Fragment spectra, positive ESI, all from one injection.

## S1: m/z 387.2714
57.0708=25 (C4H9+), 70.0659=100 (C4H8N+), 71.0863=20 (C5H11+), 72.0815=45 (C4H10N+), 81.0705=18 (C6H9+), 84.0816=37 (C5H10N+), 86.0971=66 (C5H12N+), 89.0603=34, 95.0861=22 (C7H11+), 110.0717=25 (C5H8N3+), 112.0873=27 (C5H10N3+), 128.0711=31 (C6H10NO2+), 129.1026=64 (C6H13N2O+), 133.0863=21, 175.1192=39 (C6H15N4O2+), 197.1293=17 (C10H17N2O2+ (loss of C7H18N4O2)), 216.9511=19, 232.9280=21, 274.1866=44, 288.2032=18 (C12H26N5O3+ (loss of C5H9NO)), 370.2439=22, 387.2721=89 (precursor)
Call: Likely formula C17H34N6O4 ([M+H]+, ion C17H35N6O4+). RT = 909 s.
Candidates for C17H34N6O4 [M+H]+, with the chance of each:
Val-Arg-Ile, CCC(C)C(NC(=O)C(CCCN=C(N)N)NC(=O)C(N)C(C)C)C(=O)O: 21%
Arg-Val-Ile, CCC(C)C(NC(=O)C(NC(=O)C(N)CCCN=C(N)N)C(C)C)C(=O)O: 9%
isoleucylvalylarginine, CCC(C)C(N)C(=O)NC(C(=O)NC(CCCN=C(N)N)C(=O)O)C(C)C: 8%
Ile-Arg-Val, CCC(C)C(N)C(=O)NC(CCCN=C(N)N)C(=O)NC(C(=O)O)C(C)C: 7%
VIR, CCC(C)C(NC(=O)C(N)C(C)C)C(=O)NC(CCCN=C(N)N)C(=O)O: 4%
something else: 51%

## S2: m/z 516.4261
57.0708=90 (C4H9+), 67.0551=15 (C5H7+), 70.0659=30, 71.0863=30 (C5H11+), 73.0292=26 (C3H5O2+), 80.0551=20, 81.0707=24 (C6H9+), 85.1017=15 (C6H13+), 86.0971=15, 87.0448=24 (C4H7O2+), 89.0603=83, 95.0860=27 (C7H11+), 102.0681=16, 109.1016=27 (C8H13+), 127.1120=100 (C8H15O+), 133.0862=38, 155.1429=33 (C10H19O+), 327.2527=47, 328.2563=13, 335.1159=15, 355.2842=82, 356.2871=15
Call: Tentative composition C29H58NO6+. A better scan would help confirm this. RT = 911 s

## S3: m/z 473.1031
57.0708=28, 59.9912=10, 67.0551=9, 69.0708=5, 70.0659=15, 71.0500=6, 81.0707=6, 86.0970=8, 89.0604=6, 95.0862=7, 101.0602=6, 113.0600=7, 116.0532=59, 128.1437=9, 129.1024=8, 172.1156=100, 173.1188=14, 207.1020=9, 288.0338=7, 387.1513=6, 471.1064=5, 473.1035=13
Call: By mass alone: 129.1024 C6H13N2O+, 128.1437 C8H18N+, 113.0600 C6H9O2+, 101.0602 C5H9O2+, 95.0862 C7H11+, 89.0604 C4H9O2+, 86.0970 C5H12N+. RT = 913 s

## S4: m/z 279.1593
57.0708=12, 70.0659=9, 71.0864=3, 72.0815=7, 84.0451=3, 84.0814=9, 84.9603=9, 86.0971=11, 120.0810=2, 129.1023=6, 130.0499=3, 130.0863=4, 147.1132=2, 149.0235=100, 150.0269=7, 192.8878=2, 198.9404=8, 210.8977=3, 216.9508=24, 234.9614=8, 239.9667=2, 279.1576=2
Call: By mass alone: 149.0235 C8H5O3+, 129.1023 C6H13N2O+, 86.0971 C5H12N+, 84.0814 C5H10N+. RT = 909 s

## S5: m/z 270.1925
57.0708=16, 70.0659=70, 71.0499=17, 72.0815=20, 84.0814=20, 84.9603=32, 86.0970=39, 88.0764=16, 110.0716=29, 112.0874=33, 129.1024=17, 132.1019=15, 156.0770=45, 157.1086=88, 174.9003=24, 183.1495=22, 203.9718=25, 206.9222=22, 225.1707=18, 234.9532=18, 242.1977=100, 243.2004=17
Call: Precursor loses CO to 242.1977, CH3NO to 225.1707. By mass alone: 157.1086 C6H13N4O+, 156.0770 C6H10N3O2+, 129.1024 C6H13N2O+, 112.0874 C5H10N3+, 110.0716 C5H8N3+. RT = 911 s

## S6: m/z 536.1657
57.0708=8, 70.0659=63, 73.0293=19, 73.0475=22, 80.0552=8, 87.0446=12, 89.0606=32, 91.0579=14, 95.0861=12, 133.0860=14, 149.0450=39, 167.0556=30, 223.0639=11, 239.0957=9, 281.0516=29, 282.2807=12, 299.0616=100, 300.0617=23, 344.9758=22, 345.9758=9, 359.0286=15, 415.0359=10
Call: By mass alone: 149.0450 C5H9O5+, 133.0860 C6H13O3+, 95.0861 C7H11+, 87.0446 C4H7O2+. RT = 908 s

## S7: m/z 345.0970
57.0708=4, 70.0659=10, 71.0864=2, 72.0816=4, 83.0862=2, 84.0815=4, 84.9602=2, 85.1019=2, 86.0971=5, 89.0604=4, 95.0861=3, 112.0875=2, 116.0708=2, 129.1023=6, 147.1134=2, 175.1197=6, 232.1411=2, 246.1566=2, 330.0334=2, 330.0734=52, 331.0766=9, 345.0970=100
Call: By mass alone: 129.1023 C6H13N2O+, 89.0604 C4H9O2+, 86.0971 C5H12N+. RT = 914 s

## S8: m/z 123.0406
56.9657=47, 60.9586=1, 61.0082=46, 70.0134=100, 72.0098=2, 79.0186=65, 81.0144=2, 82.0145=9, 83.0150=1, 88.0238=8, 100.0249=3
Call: Likely magnesium adduct ion: MgC4H7N2O+. RT = 908 s

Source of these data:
Organism: Streptomyces nojiriensis
Mass spectrometer: Q Exactive HF
Preparation in this study: Culture extract analysed by LC-MS/MS on a Q Exactive HF; HPLC with UV detection at 310 and 420 nm; molecular networking on GNPS.
Material: culture extract
Genotype: wild type
Strain: JCM 3382
Genome: CP071139
Study: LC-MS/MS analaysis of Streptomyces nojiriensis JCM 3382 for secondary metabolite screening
Tags: Streptomyces nojiriensis JCM 3382, antibiotics, nojirimycin, biosynthetic gene cluster, secondary metabolism, comparative genomics
Accession: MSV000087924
